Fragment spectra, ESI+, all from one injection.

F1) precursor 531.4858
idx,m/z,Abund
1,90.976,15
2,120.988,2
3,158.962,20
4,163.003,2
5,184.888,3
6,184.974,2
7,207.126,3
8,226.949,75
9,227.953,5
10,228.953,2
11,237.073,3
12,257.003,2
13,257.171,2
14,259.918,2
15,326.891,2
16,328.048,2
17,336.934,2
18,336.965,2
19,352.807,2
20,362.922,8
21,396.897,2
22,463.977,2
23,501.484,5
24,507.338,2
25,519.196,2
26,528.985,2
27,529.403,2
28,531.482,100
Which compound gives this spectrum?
Composition C32H64N2NaO2+; not identified further. This ion alone may not settle the call. tR 580 s.

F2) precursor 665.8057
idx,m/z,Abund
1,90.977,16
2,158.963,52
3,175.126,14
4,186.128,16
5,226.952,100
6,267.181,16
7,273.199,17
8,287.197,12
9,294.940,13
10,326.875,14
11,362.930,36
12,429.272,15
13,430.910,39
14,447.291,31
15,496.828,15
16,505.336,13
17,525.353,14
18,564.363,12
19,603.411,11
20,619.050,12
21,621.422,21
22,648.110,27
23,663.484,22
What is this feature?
Reads as inorganic or metal-containing ion. This scan alone may not settle the call. Estimated probability 0.78. tR 596 s.

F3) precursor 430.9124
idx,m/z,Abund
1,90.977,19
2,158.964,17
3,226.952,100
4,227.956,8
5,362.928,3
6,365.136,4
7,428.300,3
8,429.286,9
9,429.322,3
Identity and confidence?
Reads as inorganic or metal-containing ion. Estimated probability 0.80. tR 607 s.

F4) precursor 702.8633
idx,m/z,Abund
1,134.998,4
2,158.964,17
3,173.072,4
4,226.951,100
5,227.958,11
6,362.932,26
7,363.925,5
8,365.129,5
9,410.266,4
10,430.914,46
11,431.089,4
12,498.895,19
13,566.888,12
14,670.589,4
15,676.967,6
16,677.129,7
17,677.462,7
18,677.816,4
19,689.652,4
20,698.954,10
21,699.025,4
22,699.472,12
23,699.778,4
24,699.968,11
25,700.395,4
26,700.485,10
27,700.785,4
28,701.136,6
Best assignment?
Reads as salt cluster ion (C10H6O16F6Na9+). This scan alone may not settle the call. Estimated probability 0.89. tR 604 s.

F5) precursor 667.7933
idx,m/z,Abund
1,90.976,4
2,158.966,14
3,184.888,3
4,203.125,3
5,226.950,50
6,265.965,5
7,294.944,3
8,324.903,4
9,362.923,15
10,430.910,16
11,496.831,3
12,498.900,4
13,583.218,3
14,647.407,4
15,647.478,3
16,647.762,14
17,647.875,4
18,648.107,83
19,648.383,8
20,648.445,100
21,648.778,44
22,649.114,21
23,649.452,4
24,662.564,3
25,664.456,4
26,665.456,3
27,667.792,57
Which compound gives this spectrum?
Reads as inorganic or metal-containing ion. This scan alone may not settle the call. Estimated probability 0.78. tR 589 s.

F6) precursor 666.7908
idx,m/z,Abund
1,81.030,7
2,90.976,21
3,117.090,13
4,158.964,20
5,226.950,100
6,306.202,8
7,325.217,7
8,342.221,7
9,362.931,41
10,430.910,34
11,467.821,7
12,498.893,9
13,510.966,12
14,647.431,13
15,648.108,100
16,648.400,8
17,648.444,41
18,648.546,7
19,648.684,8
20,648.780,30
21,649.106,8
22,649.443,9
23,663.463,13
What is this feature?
Reads as inorganic or metal-containing ion. This scan alone may not settle the call. Estimated probability 0.78. tR 592 s.

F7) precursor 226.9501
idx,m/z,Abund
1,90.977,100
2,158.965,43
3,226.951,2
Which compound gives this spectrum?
Reads as inorganic or metal-containing ion. Estimated probability 0.65. tR 606 s.

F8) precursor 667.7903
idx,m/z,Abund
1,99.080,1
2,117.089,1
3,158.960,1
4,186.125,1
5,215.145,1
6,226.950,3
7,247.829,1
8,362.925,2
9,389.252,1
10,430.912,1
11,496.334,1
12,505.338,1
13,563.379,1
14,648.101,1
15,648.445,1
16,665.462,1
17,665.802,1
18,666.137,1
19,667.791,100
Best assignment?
Reads as inorganic or metal-containing ion. This scan alone may not settle the call. Estimated probability 0.78. tR 597 s.

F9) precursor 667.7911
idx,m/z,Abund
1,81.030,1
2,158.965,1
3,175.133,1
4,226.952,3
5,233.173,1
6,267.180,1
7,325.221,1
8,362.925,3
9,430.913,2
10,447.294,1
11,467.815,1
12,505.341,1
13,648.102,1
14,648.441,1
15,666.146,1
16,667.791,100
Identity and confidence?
Reads as inorganic or metal-containing ion. Estimated probability 0.80. tR 596 s.

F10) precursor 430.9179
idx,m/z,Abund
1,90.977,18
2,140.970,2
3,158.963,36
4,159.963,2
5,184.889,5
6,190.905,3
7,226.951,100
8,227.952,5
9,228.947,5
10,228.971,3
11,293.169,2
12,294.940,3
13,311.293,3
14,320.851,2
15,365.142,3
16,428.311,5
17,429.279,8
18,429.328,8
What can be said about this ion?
Reads as inorganic or metal-containing ion. Estimated probability 0.80. tR 579 s.

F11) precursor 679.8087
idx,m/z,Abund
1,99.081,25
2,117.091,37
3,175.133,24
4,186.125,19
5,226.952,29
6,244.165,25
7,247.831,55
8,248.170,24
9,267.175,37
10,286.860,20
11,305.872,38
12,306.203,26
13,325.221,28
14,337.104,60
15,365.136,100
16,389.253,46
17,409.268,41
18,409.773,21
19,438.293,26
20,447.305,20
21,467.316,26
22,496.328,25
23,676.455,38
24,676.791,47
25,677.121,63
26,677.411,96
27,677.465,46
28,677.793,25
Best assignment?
Small ions: 117.091 C6H13O2+, 99.081 C6H11O+. tR 614 s.

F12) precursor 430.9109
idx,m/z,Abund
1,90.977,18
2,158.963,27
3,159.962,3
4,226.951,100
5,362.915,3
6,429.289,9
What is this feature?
Reads as inorganic or metal-containing ion. Estimated probability 0.80. tR 604 s.

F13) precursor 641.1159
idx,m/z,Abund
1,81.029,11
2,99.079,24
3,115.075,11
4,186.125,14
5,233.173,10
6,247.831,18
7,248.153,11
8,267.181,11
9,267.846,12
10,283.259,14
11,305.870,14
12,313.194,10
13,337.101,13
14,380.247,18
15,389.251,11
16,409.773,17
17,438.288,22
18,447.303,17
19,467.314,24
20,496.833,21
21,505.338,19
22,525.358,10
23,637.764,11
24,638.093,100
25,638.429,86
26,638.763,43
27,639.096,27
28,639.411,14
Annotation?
Tentative composition C30H25O16+. This scan alone may not settle the call. Some main peaks are unassigned, so the spectrum may be mixed. tR 583 s.

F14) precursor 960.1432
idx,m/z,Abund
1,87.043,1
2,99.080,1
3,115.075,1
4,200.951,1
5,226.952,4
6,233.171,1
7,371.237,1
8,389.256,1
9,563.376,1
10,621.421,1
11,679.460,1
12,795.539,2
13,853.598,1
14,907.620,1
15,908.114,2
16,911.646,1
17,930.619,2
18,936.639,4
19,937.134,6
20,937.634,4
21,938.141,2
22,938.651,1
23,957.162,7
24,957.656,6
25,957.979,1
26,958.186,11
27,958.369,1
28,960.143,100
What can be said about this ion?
Small ions: 115.075 C6H11O2+, 87.043 C4H7O2+. tR 591 s.

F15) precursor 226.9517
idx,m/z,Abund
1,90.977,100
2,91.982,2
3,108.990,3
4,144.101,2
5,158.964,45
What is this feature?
Reads as salt cluster ion (C3HO4F3Na3+). Estimated probability 0.97. tR 604 s.

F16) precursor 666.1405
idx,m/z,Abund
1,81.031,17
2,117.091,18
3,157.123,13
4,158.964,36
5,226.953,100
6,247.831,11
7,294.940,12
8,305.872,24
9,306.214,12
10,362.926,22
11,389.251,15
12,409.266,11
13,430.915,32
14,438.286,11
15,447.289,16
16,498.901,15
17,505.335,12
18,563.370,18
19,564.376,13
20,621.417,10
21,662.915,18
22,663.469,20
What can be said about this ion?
Reads as inorganic or metal-containing ion. This scan alone may not settle the call. Estimated probability 0.78. tR 596 s.

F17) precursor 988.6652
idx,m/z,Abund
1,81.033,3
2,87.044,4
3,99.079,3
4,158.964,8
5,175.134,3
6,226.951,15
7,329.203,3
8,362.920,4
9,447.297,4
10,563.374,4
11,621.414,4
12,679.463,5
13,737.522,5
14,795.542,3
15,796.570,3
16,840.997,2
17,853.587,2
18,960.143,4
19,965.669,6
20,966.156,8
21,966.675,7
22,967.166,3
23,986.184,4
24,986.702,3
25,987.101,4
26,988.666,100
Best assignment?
Small ions: 87.044 C4H7O2+, 81.033 C5H5O+. tR 598 s.

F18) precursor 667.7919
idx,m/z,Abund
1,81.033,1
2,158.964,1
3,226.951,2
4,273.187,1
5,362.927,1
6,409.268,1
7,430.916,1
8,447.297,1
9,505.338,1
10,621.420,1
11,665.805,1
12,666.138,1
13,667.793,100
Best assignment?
Reads as inorganic or metal-containing ion. This scan alone may not settle the call. Estimated probability 0.78. tR 599 s.

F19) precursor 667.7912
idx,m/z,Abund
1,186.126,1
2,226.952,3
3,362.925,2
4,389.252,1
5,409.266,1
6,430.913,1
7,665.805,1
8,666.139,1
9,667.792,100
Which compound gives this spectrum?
Reads as inorganic or metal-containing ion. Estimated probability 0.80. tR 598 s.

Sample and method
Sample origin: Homo sapiens
Mass spectrometer: maXis
Preparation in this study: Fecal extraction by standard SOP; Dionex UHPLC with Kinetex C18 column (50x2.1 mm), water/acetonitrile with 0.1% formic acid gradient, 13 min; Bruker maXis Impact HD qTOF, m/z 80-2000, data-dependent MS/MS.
Material: feces
Study: Danone fermentation study
